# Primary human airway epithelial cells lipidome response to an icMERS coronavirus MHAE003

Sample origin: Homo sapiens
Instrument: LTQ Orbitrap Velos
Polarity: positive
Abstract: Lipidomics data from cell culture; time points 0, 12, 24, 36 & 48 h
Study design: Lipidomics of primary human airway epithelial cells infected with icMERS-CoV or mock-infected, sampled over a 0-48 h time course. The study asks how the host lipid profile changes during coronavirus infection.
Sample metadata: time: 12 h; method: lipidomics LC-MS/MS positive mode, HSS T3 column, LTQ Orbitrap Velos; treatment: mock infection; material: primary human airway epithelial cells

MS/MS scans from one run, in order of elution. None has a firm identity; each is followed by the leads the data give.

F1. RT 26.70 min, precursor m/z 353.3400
Very strong: m/z 109.1010 [C8H13+], 111.1167 [C8H15+], 123.1166 [C9H15+], 151.1478 [C11H19+], 335.2939
Strong: m/z 95.0854 [C7H11+], 97.1011 [C7H13+], 137.1322 [C10H17+], 191.1790 [C14H23+ (loss of C9H22O2)]
Medium: m/z 121.1012 [C9H13+], 125.1321 [C9H17+], 127.1116 [C8H15O+], 135.0800, 135.1167 [C10H15+], 149.0595, 149.1323 [C11H17+], 163.1480 [C12H19+ (loss of C11H26O2)], 165.1635 [C12H21+ (loss of C11H24O2)], 167.1428 [C11H19O+ (loss of C12H26O)], 177.1632 [C13H21+ (loss of C10H24O2)], 179.1789 [C13H23+ (loss of C10H22O2)], 193.1943 [C14H25+ (loss of C9H20O2)], 225.2205 [C15H29O+ (loss of C8H16O)], 233.2261, 293.2831 [C20H37O+ (loss of C3H8O)], 307.3007 [C21H39O+ (loss of C2H6O)], 317.2832, 317.3186 [C23H41+ (loss of 2 H2O)]
Interpretation: Ion C23H45O2+, likely [M+H]+ of C23H44O2; structure open. (p = 0.90)

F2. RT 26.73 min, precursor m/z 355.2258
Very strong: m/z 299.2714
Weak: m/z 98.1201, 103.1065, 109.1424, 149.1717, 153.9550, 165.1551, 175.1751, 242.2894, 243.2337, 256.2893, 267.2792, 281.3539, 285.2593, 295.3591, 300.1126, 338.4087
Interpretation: Best ion formula, uncertain: C23H31O3+. This scan alone may not settle the call. Some main peaks are unassigned, so the spectrum may be mixed.

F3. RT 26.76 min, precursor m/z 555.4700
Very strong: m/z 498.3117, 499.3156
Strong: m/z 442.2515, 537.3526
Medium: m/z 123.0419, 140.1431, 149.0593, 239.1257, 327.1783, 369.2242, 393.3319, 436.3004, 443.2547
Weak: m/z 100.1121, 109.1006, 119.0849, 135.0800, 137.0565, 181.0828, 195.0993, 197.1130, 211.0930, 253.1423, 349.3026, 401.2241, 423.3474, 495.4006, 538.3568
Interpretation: By mass alone: 140.1431 C9H18N+, 119.0849 C9H11+, 109.1006 C8H13+, 100.1121 C6H14N+. Formula: undetermined. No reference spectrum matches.
